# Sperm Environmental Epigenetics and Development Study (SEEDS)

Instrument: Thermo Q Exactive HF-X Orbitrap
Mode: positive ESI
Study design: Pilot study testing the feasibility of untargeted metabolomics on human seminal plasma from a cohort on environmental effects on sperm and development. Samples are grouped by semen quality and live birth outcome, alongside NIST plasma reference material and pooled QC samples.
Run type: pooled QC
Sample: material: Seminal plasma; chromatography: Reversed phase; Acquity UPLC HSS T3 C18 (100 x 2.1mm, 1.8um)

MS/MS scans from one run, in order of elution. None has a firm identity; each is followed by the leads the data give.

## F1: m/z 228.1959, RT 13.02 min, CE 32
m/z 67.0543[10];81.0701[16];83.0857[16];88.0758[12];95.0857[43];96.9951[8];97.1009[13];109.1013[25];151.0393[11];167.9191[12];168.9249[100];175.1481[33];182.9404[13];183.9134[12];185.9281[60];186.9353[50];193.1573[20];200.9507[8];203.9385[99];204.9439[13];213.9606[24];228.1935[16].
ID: The ion is C13H26NO2+. Another ion of the same compound would help confirm this. Much of the strong signal is not assigned to this ion. The spectrum may be mixed.

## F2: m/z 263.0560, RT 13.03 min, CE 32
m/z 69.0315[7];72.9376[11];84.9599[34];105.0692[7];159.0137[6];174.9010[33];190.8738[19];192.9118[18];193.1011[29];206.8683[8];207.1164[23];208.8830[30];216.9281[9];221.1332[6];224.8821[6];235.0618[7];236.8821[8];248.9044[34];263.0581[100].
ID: Reads as inorganic or metal-containing ion. The spectrum may be mixed.

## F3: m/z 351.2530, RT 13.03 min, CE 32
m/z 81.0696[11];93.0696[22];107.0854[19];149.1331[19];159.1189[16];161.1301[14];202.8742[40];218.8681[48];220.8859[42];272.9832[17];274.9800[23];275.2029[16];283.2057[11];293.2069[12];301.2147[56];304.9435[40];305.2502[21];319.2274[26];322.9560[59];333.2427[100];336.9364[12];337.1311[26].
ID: Tentative composition C21H35O4+. A better scan would help confirm this. The spectrum may be mixed.

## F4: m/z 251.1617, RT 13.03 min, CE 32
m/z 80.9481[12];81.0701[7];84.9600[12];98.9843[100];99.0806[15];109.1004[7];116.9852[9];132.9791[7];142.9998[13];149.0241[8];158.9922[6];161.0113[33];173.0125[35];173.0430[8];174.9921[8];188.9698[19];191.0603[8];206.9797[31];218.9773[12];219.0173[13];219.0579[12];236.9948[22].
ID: Fragments with one fitting formula: 99.0806 C6H11O+, 81.0701 C6H9+. The spectrum may be mixed.

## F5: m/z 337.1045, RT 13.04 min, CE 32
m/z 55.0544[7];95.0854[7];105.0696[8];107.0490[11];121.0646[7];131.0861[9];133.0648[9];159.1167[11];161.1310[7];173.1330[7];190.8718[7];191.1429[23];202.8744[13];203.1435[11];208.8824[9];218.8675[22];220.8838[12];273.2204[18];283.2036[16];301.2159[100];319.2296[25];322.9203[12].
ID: The ion is C18H18NaO5+. Another ion of the same compound would help confirm this. Much of the strong signal is not assigned to this ion. The spectrum may be mixed.

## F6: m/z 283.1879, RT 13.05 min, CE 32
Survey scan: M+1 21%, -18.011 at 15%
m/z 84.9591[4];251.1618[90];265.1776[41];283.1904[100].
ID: Precursor loses H2O to 265.1776, CH4O to 251.1618. Tentative formulas, best first: C14H28NaO4+, score 0.15.

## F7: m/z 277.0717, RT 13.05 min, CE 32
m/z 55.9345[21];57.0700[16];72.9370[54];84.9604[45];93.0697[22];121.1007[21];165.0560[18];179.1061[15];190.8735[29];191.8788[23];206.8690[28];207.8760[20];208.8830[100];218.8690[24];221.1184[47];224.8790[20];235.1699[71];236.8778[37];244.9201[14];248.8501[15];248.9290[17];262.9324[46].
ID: Reads as inorganic or metal-containing ion. The spectrum may be mixed.

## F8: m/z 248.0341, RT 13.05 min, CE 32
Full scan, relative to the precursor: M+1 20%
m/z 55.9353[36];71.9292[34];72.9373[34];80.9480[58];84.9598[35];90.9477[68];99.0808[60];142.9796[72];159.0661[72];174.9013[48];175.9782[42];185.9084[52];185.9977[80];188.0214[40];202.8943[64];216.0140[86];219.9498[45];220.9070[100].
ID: Reads as inorganic or metal-containing ion.

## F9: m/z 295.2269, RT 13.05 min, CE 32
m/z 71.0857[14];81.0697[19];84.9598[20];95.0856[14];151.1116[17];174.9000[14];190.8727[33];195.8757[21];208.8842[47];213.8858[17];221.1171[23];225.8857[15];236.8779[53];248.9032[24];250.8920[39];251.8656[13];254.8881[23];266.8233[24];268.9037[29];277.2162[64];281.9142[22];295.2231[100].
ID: Precursor loses H2O to 277.2162. Fragments with one fitting formula: 151.1116 C10H15O+, 95.0856 C7H11+, 81.0697 C6H9+, 71.0857 C5H11+. The spectrum may be mixed.

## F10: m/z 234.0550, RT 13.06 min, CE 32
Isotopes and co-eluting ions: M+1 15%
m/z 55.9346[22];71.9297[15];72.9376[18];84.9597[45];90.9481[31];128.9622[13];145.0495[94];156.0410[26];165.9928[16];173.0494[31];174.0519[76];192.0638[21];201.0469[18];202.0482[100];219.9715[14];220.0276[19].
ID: Precursor loses C5H8 to 165.9928. Fragments with one fitting formula: 145.0495 C6H9O4+.

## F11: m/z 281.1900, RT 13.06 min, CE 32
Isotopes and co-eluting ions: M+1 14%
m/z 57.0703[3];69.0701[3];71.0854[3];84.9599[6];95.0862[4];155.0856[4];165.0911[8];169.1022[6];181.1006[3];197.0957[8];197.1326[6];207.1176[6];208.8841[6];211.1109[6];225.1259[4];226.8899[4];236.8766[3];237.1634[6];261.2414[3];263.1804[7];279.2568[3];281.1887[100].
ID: Tentative composition C20H25O+. A better scan would help confirm this.
Annotated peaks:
- 281.1887 = C20H25O+ precursor
- 263.1804 = C20H23+ (loss of H2O)
- 237.1634 = C18H21+ (loss of C2H4O)
- 207.1176 = C16H15+ (loss of C4H10O)
- 197.1326 = C15H17+ (loss of C5H8O)
- 197.0957 = C14H13O+ (loss of C6H12)
- 181.1006 = C14H13+
- 169.1022 = C13H13+
- 155.0856 = C12H11+
- 95.0862 = C7H11+
- 71.0854 = C5H11+
- 69.0701 = C5H9+
- 57.0703 = C4H9+

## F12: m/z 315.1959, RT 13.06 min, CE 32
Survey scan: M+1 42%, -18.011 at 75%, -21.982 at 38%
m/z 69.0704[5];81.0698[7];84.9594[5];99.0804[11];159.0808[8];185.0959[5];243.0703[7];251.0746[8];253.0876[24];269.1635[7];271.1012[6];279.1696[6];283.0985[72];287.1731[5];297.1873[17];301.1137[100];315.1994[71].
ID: Fragments with one fitting formula: 99.0804 C6H11O+, 81.0698 C6H9+, 69.0704 C5H9+.

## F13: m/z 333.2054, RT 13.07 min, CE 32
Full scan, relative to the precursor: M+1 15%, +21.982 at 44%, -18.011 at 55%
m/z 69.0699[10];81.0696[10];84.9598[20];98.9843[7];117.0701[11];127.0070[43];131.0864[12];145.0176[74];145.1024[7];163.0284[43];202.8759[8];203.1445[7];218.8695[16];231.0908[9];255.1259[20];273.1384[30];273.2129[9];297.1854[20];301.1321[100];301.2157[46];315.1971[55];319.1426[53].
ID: The ion is C20H29O4+. A better scan would help confirm this. Much of the strong signal is not assigned to this ion.

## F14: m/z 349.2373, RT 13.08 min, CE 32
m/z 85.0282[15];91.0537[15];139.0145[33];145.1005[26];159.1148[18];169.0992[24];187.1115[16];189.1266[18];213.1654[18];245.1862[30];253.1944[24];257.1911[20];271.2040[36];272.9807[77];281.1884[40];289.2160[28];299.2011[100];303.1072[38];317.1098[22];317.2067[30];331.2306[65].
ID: The ion is C21H33O4+. The spectrum may be mixed.

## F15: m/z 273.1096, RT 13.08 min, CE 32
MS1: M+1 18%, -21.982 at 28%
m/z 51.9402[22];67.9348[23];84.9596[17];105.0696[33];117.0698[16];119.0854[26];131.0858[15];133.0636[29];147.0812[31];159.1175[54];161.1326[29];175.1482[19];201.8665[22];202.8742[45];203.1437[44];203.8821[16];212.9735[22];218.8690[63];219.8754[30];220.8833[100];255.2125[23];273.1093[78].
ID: The ion is C14H18NaO4+. Another ion of the same compound would help confirm this.
